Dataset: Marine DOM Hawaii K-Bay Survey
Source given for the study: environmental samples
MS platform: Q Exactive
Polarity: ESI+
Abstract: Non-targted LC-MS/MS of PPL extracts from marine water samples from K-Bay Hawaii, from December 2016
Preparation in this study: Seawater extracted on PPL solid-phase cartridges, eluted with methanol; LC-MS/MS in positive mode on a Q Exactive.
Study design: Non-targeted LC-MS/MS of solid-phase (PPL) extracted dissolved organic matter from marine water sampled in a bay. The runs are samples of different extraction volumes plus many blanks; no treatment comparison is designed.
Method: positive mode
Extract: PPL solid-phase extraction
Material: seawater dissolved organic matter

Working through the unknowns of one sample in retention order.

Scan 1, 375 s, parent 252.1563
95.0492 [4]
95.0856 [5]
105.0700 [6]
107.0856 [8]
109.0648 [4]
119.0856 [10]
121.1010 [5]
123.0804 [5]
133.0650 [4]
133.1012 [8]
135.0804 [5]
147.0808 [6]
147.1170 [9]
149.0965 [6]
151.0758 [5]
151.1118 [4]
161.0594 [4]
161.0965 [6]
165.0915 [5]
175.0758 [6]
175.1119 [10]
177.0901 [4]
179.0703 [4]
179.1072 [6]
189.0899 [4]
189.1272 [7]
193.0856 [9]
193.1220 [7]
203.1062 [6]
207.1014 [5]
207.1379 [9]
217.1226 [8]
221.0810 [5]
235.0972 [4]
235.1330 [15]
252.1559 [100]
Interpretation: Fragments with one fitting formula: 95.0856 C7H11+.

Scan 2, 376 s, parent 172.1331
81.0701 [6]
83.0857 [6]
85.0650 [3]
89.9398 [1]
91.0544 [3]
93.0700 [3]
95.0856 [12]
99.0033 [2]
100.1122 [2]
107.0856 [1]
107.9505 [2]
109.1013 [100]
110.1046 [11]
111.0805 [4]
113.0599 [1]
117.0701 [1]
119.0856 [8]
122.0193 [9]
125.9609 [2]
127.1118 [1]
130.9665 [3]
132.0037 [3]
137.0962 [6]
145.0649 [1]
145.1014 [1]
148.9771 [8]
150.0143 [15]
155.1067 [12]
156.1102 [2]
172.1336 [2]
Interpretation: Fragments with one fitting formula: 109.1013 C8H13+, 95.0856 C7H11+, 83.0857 C6H11+, 81.0701 C6H9+. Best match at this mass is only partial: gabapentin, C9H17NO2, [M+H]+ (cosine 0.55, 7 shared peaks).

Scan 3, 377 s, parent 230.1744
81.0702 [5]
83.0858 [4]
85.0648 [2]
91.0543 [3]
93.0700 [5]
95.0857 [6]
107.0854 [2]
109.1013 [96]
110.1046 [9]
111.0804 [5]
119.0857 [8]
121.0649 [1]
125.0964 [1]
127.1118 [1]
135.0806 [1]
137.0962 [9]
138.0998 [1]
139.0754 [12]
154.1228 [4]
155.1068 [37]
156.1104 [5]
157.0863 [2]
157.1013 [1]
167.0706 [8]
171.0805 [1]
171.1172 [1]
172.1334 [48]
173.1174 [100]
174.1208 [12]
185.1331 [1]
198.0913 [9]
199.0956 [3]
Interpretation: Fragments with one fitting formula: 109.1013 C8H13+, 95.0857 C7H11+.

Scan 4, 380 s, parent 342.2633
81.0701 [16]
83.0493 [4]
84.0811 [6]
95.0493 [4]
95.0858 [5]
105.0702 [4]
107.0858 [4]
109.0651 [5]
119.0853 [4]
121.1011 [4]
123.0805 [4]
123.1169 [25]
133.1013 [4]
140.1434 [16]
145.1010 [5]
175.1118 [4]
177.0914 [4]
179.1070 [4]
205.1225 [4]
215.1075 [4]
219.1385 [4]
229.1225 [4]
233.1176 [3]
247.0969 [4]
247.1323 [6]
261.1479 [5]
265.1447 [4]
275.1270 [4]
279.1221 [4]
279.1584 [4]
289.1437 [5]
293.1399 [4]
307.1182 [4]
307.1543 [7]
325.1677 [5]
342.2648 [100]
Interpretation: Fragments with one fitting formula: 140.1434 C9H18N+, 133.1013 C10H13+, 123.1169 C9H15+, 121.1011 C9H13+, 119.0853 C9H11+, 107.0858 C8H11+, 105.0702 C8H9+, 95.0858 C7H11+, 84.0811 C5H10N+, 81.0701 C6H9+. Commonly read as 84.0811 (lysine or pipecolate immonium), though other structures fit.

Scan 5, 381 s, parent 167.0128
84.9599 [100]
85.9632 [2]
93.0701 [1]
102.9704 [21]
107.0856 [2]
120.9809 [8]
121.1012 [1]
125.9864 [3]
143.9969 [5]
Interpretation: Reads as inorganic or metal-containing ion. Confidence 0.80.

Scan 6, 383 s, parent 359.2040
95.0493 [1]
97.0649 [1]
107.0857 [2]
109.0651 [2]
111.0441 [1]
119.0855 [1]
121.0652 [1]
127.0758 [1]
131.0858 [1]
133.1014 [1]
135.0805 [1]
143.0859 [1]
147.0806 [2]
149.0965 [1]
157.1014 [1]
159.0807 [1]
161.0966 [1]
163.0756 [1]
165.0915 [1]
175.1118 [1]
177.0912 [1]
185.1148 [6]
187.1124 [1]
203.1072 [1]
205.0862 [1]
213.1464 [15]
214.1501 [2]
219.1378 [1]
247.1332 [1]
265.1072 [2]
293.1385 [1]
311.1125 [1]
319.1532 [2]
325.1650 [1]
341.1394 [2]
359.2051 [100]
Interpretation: Fragments with one fitting formula: 157.1014 C12H13+, 143.0859 C11H11+, 133.1014 C10H13+, 131.0858 C10H11+, 119.0855 C9H11+, 107.0857 C8H11+.

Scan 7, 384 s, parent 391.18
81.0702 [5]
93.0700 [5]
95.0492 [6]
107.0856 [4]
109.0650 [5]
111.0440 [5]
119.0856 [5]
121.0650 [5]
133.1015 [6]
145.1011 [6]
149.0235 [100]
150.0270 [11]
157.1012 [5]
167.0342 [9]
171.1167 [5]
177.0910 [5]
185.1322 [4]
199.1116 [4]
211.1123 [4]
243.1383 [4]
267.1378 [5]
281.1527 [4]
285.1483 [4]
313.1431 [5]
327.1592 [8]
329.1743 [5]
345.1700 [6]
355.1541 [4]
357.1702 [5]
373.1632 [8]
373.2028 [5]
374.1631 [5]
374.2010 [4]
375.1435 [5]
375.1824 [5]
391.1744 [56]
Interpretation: Fragments with one fitting formula: 171.1167 C13H15+, 145.1011 C11H13+, 133.1015 C10H13+, 119.0856 C9H11+.

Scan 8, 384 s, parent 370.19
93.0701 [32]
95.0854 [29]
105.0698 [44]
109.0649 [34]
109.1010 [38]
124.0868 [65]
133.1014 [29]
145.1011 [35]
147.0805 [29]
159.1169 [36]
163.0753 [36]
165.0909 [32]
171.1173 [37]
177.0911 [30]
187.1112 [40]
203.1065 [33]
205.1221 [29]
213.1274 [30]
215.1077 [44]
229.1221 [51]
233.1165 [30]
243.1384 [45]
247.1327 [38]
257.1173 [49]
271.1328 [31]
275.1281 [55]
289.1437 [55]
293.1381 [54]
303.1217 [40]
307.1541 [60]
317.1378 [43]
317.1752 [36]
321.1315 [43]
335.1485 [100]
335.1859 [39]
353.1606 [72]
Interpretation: Likely calcium adduct ion: CaC17H32NO5+. Confidence 0.54.
